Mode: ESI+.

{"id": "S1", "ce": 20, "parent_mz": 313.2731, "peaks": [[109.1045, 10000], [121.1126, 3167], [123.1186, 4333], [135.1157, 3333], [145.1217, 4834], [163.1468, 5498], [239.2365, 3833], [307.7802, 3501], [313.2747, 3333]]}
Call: Tentative composition C19H37O3+. May be an in-source fragment. It comes off at 331 s.

{"id": "S2", "ce": 20, "parent_mz": 682.5921, "peaks": [[109.0808, 268], [109.1057, 870], [110.1109, 283], [111.1192, 305], [123.1277, 372], [135.1173, 743], [137.1314, 281], [149.1346, 298], [151.1495, 662], [167.1874, 417], [244.8980, 476], [246.0842, 245], [248.2654, 290], [265.2494, 275], [267.2633, 1242], [282.2714, 654], [337.2974, 290], [381.2774, 2849], [381.2987, 10000, "C23H41O4+"], [382.3025, 3774], [382.4147, 335], [383.3090, 4875], [383.3238, 3093], [384.2910, 312], [384.3130, 1969], [384.3299, 777], [385.3147, 364], [409.3247, 1428], [577.5048, 312], [577.5319, 286], [578.5191, 305], [605.5471, 7798, "C39H73O4+"], [606.5530, 2313], [607.5507, 751], [664.6566, 312], [665.6193, 335]]}
Call: Tentative composition C41H80NO6+. This scan alone may not settle the call. (p = 0.72). It comes off at 387 s.
Possible structures for C41H76O6 [M+NH4]+ (probability): CCCCCCCCC=CCCCCCCCC(=O)OCC(CO)(CO)COC(=O)CCCCCCCC=CCCCCCCCC, p=9%; other, p=91%

{"id": "S3", "ce": 20, "parent_mz": 888.7599, "peaks": [[109.1026, 1968], [121.1032, 1722], [123.1213, 1591], [237.2168, 2336], [261.2076, 1251, "C14H29O4+"], [261.2229, 3301, "C18H29O+"], [311.2607, 2996, "C22H33N+•"], [317.2343, 1725], [337.2740, 4331, "C21H37O3+"], [339.2865, 4524], [431.3954, 1256], [517.4565, 1221], [571.4631, 4062, "C36H61NO4+•"], [572.4824, 2169, "C37H64O4+•"], [573.4847, 7891, "C37H65O4+"], [574.4807, 5054], [575.5024, 7461, "C37H67O4+"], [576.5236, 2460, "C33H70NO6+"], [591.4968, 6309, "C37H67O5+"], [592.2562, 1915], [592.4969, 1591, "C36H66NO5+"], [593.5100, 3276, "C37H69O5+"], [594.5096, 1195, "C36H68NO5+"], [599.4791, 2146], [599.5042, 5757, "C39H67O4+"], [600.4935, 4380], [601.4985, 6299], [601.5300, 3293], [602.4947, 1201], [602.5272, 2401, "C39H70O4+•"], [853.7226, 10000, "C55H97O6+"], [854.6858, 1552], [854.7336, 5791, "C55H98O6+•"], [855.7114, 5894], [855.7462, 6299], [856.7513, 3066]]}
Call: Tentative composition C55H102NO7+. (p = 0.55). It comes off at 400 s.

{"id": "S4", "ce": 20, "parent_mz": 864.7583, "peaks": [[135.1193, 639], [239.2412, 1066], [309.2349, 939], [309.2480, 2025], [311.2624, 972], [313.2719, 3438, "C19H37O3+"], [314.2766, 4250], [339.2838, 2708], [339.2965, 2512], [388.3206, 621, "C25H42NO2+"], [547.4679, 5112], [548.4695, 1450], [548.4965, 634], [549.4880, 2065, "C35H65O4+"], [550.2915, 1012], [550.5068, 688], [565.4888, 2542], [573.4839, 4780], [574.4667, 2415, "C32H64NO7+"], [574.4897, 905], [575.4893, 6123, "C33H67O7+"], [575.5146, 4780], [576.4786, 2822, "C36H64O5+•"], [576.5119, 3950, "C37H68O4+•"], [577.5133, 9204], [577.5353, 4373], [578.5140, 3909], [579.5231, 895], [591.4996, 5361, "C37H67O5+"], [592.4959, 2319, "C36H66NO5+"], [745.6476, 742], [810.6760, 634], [828.7125, 1757], [829.7319, 10000, "C53H97O6+"], [830.7208, 3252, "C52H96NO6+"], [831.7182, 818]]}
Call: Tentative composition C53H102NO7+. (p = 0.74). It comes off at 407 s.

{"id": "S5", "ce": 20, "parent_mz": 313.2731, "peaks": [[109.1015, 10000, "C8H13+"], [215.1988, 1142], [217.7224, 1142], [313.2711, 2793, "C19H37O3+ precursor"]]}
Call: The ion is C19H37O3+. May be an in-source fragment. (p = 0.90). It comes off at 330 s.

{"id": "S6", "ce": 20, "parent_mz": 680.5811, "peaks": [[109.1023, 306], [121.1019, 367], [135.1174, 393], [247.2427, 275], [265.2526, 792, "C18H33O+"], [381.2988, 10000, "C23H41O4+"], [382.3029, 2542], [383.3048, 447], [603.5341, 1796, "C39H71O4+"], [604.5367, 751], [680.5836, 256, "C41H78NO6+ precursor"]]}
Call: C41H78NO6+; most likely C41H74O6 as [M+NH4]+. No structure assigned. Likely class: Glycerolipids. (p = 0.99). It comes off at 361 s.

{"id": "S7", "ce": 20, "parent_mz": 934.8031, "peaks": [[125.0948, 537], [133.1049, 508], [245.2177, 441], [263.2472, 618], [337.2581, 440, "C17H37O6+"], [337.2835, 406], [520.5249, 441], [527.4730, 559], [599.4943, 2125], [601.5159, 8477, "C39H69O4+"], [602.5104, 2754], [602.5425, 1071], [603.5282, 1111], [604.5353, 515], [617.4670, 779], [617.5141, 10000, "C39H69O5+"], [618.4984, 5654], [618.5300, 1865, "C35H72NO7+"], [619.4307, 839], [619.5194, 7271, "C38H69NO5+•"], [620.5276, 4922, "C38H70NO5+"], [629.4852, 566], [635.5345, 1272], [636.5254, 824], [637.5374, 927, "C39H73O6+"], [655.5635, 456], [697.6146, 559], [881.7233, 795], [881.7685, 2295], [882.7643, 3110, "C57H102O6+•"], [883.7319, 493], [899.7628, 490], [899.7957, 1276, "C57H105NO6+•"], [900.7697, 2720, "C56H102NO7+"], [915.7115, 508], [917.7753, 500, "C57H105O8+"]]}
Call: Tentative composition C57H108NO8+. (p = 0.83). It comes off at 391 s.

{"id": "S8", "ce": 20, "parent_mz": 930.7701, "peaks": [[109.0952, 8716], [135.1181, 1324], [139.1157, 1743], [147.1120, 1520], [179.1783, 2400, "C13H23+"], [221.2262, 2325, "C16H29+"], [242.1981, 1356], [243.2087, 4561], [261.2218, 2086, "C18H29O+"], [277.2126, 4841], [337.2447, 3130], [351.2791, 1356, "C21H37NO3+•"], [597.4854, 10000, "C39H65O4+"], [597.5239, 3311, "C40H69O3+"], [599.4839, 2046], [599.5204, 3203], [600.5133, 1638, "C39H68O4+•"], [601.3387, 1788], [601.4874, 9595], [601.5432, 3767], [602.5092, 2482], [602.5337, 2430, "C35H72NO6+"], [604.5118, 2384, "C34H70NO7+"], [613.4966, 3384], [614.4629, 1453, "C34H64NO8+"], [614.4897, 1785, "C39H66O5+•"], [615.4796, 3337, "C35H67O8+"], [639.5091, 1445, "C37H69NO7+•"], [877.7252, 1327, "C57H97O6+"], [878.8208, 2072], [879.7354, 7300, "C56H97NO6+•"], [880.7637, 4951, "C53H102NO8+"], [881.7343, 2891], [895.7473, 3652], [897.7400, 3611, "C56H99NO7+•"], [930.7745, 2903, "C57H104NO8+ precursor"]]}
Call: Tentative composition C57H104NO8+. This scan alone may not settle the call. (p = 0.72). It comes off at 405 s.

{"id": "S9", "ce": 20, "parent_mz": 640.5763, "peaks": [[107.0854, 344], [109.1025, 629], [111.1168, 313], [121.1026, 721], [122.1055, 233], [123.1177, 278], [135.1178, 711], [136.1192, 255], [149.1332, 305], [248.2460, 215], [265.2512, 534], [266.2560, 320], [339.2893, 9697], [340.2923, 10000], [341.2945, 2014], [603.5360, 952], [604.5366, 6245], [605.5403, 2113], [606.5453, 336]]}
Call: The ion is C39H76NO5+. The selected precursor is its M+2 isotope peak. It comes off at 336 s.

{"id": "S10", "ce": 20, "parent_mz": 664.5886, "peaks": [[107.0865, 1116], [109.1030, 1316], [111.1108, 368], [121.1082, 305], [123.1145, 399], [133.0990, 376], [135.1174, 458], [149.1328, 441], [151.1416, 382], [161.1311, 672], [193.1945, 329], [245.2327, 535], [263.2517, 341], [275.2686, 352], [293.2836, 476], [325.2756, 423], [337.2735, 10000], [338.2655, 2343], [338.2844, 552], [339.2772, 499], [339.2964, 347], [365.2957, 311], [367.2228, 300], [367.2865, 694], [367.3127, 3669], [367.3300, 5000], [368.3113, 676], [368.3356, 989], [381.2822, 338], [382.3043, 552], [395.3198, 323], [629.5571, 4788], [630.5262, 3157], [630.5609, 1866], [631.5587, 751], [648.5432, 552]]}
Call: The ion is C41H78NO5+. This scan alone may not settle the call. It comes off at 344 s.

{"id": "S11", "ce": 20, "parent_mz": 904.7583, "peaks": [[109.0892, 1792], [135.1186, 1619], [165.1644, 1509, "C12H21+"], [177.1636, 2710, "C13H21+"], [261.2205, 3237, "C18H29O+"], [277.2002, 2003, "C14H29O5+"], [277.2205, 2668], [289.2393, 1458, "C19H31NO+•"], [311.2585, 1503, "C19H35O3+"], [571.4621, 2417, "C36H61NO4+•"], [571.4905, 1569, "C34H67O6+"], [572.4857, 1650, "C33H66NO6+"], [573.4642, 1816], [573.4861, 6113, "C37H65O4+"], [574.4745, 1769], [575.5035, 10000, "C37H67O4+"], [576.5040, 3372], [577.4825, 1445, "C36H65O5+"], [587.4534, 2590, "C33H63O8+"], [587.4830, 2170], [589.4822, 1503, "C37H65O5+"], [599.5059, 3481, "C39H67O4+"], [600.4841, 1500, "C34H66NO7+"], [601.4993, 1342], [601.5250, 4751], [602.5071, 1561], [613.4771, 1483], [615.4794, 4834, "C35H67O8+"], [616.5264, 2849], [735.6177, 1741, "C45H83O7+"], [839.7150, 1465, "C54H95O6+"], [853.7011, 2891], [853.7345, 6821], [854.7048, 2583, "C54H94O7+•"], [869.7118, 1801], [904.7579, 3564, "C55H102NO8+ precursor"]]}
Call: Tentative composition C55H102NO8+. This scan alone may not settle the call. (p = 0.76). It comes off at 398 s.

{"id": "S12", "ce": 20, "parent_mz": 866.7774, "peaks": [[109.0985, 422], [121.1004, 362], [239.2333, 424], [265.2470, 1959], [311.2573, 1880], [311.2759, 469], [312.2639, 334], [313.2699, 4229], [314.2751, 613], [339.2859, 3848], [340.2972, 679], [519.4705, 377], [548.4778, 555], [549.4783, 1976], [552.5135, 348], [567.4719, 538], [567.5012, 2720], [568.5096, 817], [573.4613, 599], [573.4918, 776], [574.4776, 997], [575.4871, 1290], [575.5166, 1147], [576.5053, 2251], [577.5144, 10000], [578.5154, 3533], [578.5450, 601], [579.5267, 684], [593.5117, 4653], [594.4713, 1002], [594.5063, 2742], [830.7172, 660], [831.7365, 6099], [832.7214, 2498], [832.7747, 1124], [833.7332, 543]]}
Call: The ion is C53H104NO7+. It comes off at 417 s.

{"id": "S13", "ce": 20, "parent_mz": 624.5534, "peaks": [[105.0678, 378], [107.0935, 386], [111.1166, 638, "C8H15+"], [123.1174, 490], [125.0986, 363], [135.1086, 2262], [137.1363, 838], [149.1318, 712, "C11H17+"], [217.7464, 334], [251.2339, 274], [265.2346, 460], [265.2697, 438], [311.2597, 289], [313.2957, 423], [325.2620, 4050], [325.2780, 4885, "C23H35N+•"], [326.2717, 2279], [326.2928, 361], [327.2719, 302], [338.2774, 608], [339.2862, 10000], [339.3102, 1050], [340.2899, 2920], [341.2510, 378], [341.3007, 586], [353.2710, 3857, "C21H37O4+"], [354.2756, 793], [354.3348, 549, "C22H44NO2+"], [355.2856, 1505, "C21H39O4+"], [356.2792, 1057, "C20H38NO4+"], [356.2902, 477], [550.4959, 544], [589.4620, 349], [589.5159, 8027, "C38H69O4+"], [590.5184, 2939], [591.4990, 289]]}
Call: The ion is C38H74NO5+. Likely class: Glycerolipids. (p = 0.98). It comes off at 323 s.

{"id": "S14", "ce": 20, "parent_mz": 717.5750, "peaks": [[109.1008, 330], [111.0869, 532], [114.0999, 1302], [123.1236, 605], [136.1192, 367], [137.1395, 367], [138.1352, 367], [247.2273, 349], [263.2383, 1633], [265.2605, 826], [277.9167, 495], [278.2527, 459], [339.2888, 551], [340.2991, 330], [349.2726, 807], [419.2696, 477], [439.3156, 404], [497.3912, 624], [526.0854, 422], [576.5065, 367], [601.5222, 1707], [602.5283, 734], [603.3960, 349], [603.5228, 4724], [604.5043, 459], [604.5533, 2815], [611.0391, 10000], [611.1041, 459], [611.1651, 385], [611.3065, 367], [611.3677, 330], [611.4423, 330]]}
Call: The ion is C43H77N2O6+. This ion alone may not settle the call. It comes off at 323 s.

{"id": "S15", "ce": 20, "parent_mz": 858.7134, "peaks": [[109.1039, 271], [135.1214, 562], [147.1190, 781], [161.1348, 537], [162.1302, 266], [175.1532, 373], [189.1675, 274], [203.1836, 422], [243.2191, 620], [373.2758, 370], [391.2755, 387], [392.2897, 268], [397.3815, 10000, "C29H49+"], [397.3989, 3008], [398.3858, 3374], [399.3832, 448], [409.2945, 235], [571.4548, 237], [573.5007, 422], [825.6963, 638], [826.6795, 521], [854.7440, 233], [858.7073, 224]]}
Call: C53H96NO7+; most likely C53H92O7 as [M+NH4]+. No structure assigned. Likely class: Steroids and steroid derivatives. (p = 0.82). It comes off at 386 s.
Possible structures for C53H92O7 [M+NH4]+ (probability): Sitoindoside II, CCCCCCCCC=CCCCCCCCC(=O)OCC1OC(OC2CCC3(C)C(=CCC4C3CCC3(C)C(C(C)CCC(CC)C(C)C)CCC43)C2)C(O)C(O)C1O, p=30%; C=C(C)C(CC)CCC(C)C1CCC2C3CC=C4CC(OC5OC(COC(=O)CCCCCCCCCCCCCCCCC)C(O)C(O)C5O)CCC4(C)C3CCC12C, p=4%; other, p=66%

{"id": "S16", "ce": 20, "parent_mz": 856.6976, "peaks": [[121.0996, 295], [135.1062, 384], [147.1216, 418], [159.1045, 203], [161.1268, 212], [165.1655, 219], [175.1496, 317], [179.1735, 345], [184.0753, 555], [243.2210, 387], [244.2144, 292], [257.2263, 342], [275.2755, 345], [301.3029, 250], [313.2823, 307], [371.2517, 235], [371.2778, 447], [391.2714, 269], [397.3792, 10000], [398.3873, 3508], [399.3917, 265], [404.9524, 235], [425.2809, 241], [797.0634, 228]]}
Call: The ion is C53H94NO7+. This scan alone may not settle the call. It comes off at 367 s.

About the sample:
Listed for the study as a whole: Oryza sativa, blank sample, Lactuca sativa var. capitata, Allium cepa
Mass spectrometer: Waters Xevo G2 Q-Tof
Run details: organism: Persea americana; tissue: fruit storage parenchyma(fruit flesh)
Title: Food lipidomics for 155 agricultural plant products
